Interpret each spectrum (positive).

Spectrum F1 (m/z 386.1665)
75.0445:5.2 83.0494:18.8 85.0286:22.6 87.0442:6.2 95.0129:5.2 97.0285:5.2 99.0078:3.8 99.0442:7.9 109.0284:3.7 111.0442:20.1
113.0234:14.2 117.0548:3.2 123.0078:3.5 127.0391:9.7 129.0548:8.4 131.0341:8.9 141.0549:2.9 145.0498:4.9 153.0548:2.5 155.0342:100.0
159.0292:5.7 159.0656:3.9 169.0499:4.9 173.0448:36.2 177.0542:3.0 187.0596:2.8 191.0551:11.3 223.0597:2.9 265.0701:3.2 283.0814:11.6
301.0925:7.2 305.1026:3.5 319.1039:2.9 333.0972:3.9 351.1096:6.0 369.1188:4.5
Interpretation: Fragments with one fitting formula: 173.0448 C7H9O5+, 159.0292 C6H7O5+, 155.0342 C7H7O4+, 131.0341 C5H7O4+, 129.0548 C6H9O3+, 127.0391 C6H7O3+, 113.0234 C5H5O3+, 111.0442 C6H7O2+, 99.0442 C5H7O2+, 97.0285 C5H5O2+, 95.0129 C5H3O2+, 87.0442 C4H7O2+, 85.0286 C4H5O2+, 83.0494 C5H7O+, 75.0445 C3H7O2+. It comes off at 138 s.

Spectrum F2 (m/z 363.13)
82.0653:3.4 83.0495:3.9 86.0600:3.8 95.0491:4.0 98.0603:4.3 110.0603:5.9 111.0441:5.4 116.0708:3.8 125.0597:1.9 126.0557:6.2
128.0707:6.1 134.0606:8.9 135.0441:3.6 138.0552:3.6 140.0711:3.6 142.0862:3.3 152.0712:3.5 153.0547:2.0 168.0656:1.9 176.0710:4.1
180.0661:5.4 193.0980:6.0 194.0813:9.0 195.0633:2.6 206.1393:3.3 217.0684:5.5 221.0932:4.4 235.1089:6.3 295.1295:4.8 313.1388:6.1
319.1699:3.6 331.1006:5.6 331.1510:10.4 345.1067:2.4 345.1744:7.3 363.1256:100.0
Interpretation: Fragments with one fitting formula: 168.0656 C8H10NO3+, 153.0547 C8H9O3+, 152.0712 C8H10NO2+, 142.0862 C7H12NO2+, 140.0711 C7H10NO2+, 138.0552 C7H8NO2+, 128.0707 C6H10NO2+, 125.0597 C7H9O2+, 116.0708 C5H10NO2+, 111.0441 C6H7O2+, 110.0603 C6H8NO+, 98.0603 C5H8NO+, 95.0491 C6H7O+, 86.0600 C4H8NO+, 83.0495 C5H7O+, 82.0653 C5H8N+. It comes off at 40 s.

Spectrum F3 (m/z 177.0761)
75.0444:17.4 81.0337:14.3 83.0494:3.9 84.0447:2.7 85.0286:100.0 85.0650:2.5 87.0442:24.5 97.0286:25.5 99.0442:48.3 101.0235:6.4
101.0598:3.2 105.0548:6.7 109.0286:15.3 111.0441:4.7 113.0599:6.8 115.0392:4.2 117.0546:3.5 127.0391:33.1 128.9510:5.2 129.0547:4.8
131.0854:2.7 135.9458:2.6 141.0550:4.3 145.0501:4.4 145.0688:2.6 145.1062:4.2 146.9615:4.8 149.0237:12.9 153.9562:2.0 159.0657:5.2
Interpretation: Fragments with one fitting formula: 159.0657 C7H11O4+, 113.0599 C6H9O2+, 105.0548 C4H9O3+, 101.0235 C4H5O3+, 99.0442 C5H7O2+, 87.0442 C4H7O2+, 85.0286 C4H5O2+, 75.0444 C3H7O2+. It comes off at 60 s.

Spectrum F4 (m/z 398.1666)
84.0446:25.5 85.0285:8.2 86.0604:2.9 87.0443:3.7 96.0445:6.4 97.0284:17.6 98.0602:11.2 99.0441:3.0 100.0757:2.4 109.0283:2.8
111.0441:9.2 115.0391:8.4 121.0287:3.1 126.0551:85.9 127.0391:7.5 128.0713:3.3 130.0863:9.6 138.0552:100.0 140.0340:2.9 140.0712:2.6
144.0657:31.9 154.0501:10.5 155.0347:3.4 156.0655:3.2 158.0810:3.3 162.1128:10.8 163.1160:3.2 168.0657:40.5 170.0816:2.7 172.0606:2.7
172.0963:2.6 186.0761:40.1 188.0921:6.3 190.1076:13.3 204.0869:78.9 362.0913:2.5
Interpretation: Fragments with one fitting formula: 168.0657 C8H10NO3+, 162.1128 C7H16NO3+, 154.0501 C7H8NO3+, 144.0657 C6H10NO3+, 138.0552 C7H8NO2+, 130.0863 C6H12NO2+, 127.0391 C6H7O3+, 126.0551 C6H8NO2+, 115.0391 C5H7O3+, 111.0441 C6H7O2+, 98.0602 C5H8NO+, 97.0284 C5H5O2+, 96.0445 C5H6NO+, 85.0285 C4H5O2+, 84.0446 C4H6NO+. It comes off at 53 s.

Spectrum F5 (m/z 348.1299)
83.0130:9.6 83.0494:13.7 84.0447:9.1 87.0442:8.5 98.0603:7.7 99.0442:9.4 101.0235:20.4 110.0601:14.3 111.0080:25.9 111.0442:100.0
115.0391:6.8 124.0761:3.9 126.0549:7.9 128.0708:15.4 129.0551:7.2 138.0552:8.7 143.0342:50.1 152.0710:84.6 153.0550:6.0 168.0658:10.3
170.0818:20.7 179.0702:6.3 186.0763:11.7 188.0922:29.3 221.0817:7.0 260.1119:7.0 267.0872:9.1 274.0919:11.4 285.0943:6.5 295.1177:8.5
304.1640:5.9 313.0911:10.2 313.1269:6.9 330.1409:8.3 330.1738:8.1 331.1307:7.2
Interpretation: Fragments with one fitting formula: 170.0818 C8H12NO3+, 168.0658 C8H10NO3+, 153.0550 C8H9O3+, 152.0710 C8H10NO2+, 143.0342 C6H7O4+, 138.0552 C7H8NO2+, 129.0551 C6H9O3+, 128.0708 C6H10NO2+, 126.0549 C6H8NO2+, 115.0391 C5H7O3+, 111.0442 C6H7O2+, 111.0080 C5H3O3+, 110.0601 C6H8NO+, 101.0235 C4H5O3+, 99.0442 C5H7O2+, 98.0603 C5H8NO+, 87.0442 C4H7O2+, 84.0447 C4H6NO+, 83.0494 C5H7O+, 83.0130 C4H3O2+. It comes off at 151 s.

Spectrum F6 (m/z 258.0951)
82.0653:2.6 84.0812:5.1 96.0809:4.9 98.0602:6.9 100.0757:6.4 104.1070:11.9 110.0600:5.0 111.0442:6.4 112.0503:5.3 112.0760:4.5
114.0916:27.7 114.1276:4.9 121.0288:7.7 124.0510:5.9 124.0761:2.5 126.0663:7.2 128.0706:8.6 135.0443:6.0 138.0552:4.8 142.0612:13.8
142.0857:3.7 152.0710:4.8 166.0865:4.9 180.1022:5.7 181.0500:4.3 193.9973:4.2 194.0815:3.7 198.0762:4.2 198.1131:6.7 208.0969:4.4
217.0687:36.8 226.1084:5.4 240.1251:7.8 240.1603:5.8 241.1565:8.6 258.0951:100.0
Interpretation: Fragments with one fitting formula: 142.0612 C5H8N3O2+, 128.0706 C6H10NO2+, 126.0663 C5H8N3O+, 124.0510 C5H6N3O+, 114.0916 C6H12NO+, 112.0760 C6H10NO+, 112.0503 C4H6N3O+, 104.1070 C5H14NO+, 100.0757 C5H10NO+, 98.0602 C5H8NO+, 96.0809 C6H10N+, 84.0812 C5H10N+, 82.0653 C5H8N+. It comes off at 39 s.

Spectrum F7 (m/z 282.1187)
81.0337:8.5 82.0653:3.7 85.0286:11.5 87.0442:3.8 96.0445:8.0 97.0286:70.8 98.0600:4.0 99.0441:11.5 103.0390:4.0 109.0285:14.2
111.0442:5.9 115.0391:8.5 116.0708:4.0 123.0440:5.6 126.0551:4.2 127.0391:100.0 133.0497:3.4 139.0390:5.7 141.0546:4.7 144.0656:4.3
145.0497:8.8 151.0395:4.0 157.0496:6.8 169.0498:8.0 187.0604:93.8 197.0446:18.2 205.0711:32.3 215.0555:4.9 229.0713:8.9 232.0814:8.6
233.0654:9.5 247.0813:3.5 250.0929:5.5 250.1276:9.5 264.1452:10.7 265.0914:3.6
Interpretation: Fragments with one fitting formula: 145.0497 C6H9O4+, 115.0391 C5H7O3+, 99.0441 C5H7O2+, 85.0286 C4H5O2+, 81.0337 C5H5O+. It comes off at 55 s.

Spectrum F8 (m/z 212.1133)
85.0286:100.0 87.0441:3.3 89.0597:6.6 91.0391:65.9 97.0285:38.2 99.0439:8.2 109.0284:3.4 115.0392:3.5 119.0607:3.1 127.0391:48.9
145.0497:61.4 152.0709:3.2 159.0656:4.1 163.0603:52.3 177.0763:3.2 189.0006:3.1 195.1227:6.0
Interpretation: Fragments with one fitting formula: 91.0391 C3H7O3+, 89.0597 C4H9O2+. It comes off at 44 s.

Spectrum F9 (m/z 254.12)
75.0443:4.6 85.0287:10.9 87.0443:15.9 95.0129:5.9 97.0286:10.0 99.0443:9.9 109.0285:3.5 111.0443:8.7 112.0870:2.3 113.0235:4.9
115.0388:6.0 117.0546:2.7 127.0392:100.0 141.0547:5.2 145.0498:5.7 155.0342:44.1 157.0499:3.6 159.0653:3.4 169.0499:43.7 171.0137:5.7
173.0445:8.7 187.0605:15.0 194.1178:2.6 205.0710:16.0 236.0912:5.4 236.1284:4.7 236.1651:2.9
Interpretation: Fragments with one fitting formula: 111.0443 C6H7O2+, 99.0443 C5H7O2+, 97.0286 C5H5O2+, 95.0129 C5H3O2+, 87.0443 C4H7O2+, 85.0287 C4H5O2+. It comes off at 93 s.

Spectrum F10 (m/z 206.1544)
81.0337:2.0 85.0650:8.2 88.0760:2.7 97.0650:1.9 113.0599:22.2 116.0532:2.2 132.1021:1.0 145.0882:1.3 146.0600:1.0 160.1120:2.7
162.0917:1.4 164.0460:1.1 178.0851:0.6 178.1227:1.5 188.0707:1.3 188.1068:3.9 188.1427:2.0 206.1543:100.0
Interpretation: Fragments with one fitting formula: 160.1120 C11H14N+, 97.0650 C6H9O+, 88.0760 C4H10NO+, 85.0650 C5H9O+, 81.0337 C5H5O+. It comes off at 124 s.

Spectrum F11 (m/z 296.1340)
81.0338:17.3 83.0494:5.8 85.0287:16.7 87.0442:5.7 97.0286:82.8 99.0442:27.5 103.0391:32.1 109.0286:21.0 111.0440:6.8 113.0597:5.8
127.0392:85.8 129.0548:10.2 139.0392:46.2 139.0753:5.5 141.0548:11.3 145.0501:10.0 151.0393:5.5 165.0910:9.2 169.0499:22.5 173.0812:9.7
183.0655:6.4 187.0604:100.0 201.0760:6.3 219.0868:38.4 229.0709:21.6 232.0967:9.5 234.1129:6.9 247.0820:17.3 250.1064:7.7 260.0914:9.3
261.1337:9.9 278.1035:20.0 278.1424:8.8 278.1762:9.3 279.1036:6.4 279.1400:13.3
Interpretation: Fragments with one fitting formula: 173.0812 C8H13O4+, 145.0501 C6H9O4+, 129.0548 C6H9O3+, 113.0597 C6H9O2+, 103.0391 C4H7O3+, 99.0442 C5H7O2+, 87.0442 C4H7O2+, 85.0287 C4H5O2+, 83.0494 C5H7O+, 81.0338 C5H5O+. It comes off at 133 s.

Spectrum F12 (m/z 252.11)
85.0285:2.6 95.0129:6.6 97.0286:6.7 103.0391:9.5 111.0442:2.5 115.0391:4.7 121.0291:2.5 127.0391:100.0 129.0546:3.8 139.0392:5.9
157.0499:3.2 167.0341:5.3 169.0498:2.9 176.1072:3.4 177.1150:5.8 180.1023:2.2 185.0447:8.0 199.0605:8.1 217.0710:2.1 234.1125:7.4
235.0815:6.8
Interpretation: Fragments with one fitting formula: 103.0391 C4H7O3+. It comes off at 58 s.

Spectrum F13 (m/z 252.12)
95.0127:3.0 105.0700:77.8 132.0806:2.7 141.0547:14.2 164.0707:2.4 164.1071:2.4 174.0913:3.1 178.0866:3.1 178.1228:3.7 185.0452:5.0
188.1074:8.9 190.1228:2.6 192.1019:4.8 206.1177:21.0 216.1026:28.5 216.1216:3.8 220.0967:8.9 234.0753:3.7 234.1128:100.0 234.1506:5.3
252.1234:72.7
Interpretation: Fragments with one fitting formula: 141.0547 C7H9O3+. It comes off at 171 s.

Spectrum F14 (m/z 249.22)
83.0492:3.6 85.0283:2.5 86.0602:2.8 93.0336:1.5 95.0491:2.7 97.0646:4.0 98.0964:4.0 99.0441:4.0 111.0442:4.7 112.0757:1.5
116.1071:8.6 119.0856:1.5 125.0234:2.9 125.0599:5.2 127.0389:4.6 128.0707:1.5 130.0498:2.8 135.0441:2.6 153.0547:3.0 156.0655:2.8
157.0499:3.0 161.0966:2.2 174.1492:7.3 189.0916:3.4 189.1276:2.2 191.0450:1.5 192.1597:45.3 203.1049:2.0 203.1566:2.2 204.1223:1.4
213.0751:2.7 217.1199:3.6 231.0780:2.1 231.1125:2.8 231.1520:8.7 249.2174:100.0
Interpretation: Fragments with one fitting formula: 97.0646 C6H9O+, 95.0491 C6H7O+, 83.0492 C5H7O+. It comes off at 70 s.

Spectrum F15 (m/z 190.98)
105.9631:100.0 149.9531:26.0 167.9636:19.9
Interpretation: Reads as inorganic or metal-containing ion. (p = 0.80). It comes off at 35 s.

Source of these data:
Source given for the study: environmental samples
Mass spectrometer: Q Exactive
This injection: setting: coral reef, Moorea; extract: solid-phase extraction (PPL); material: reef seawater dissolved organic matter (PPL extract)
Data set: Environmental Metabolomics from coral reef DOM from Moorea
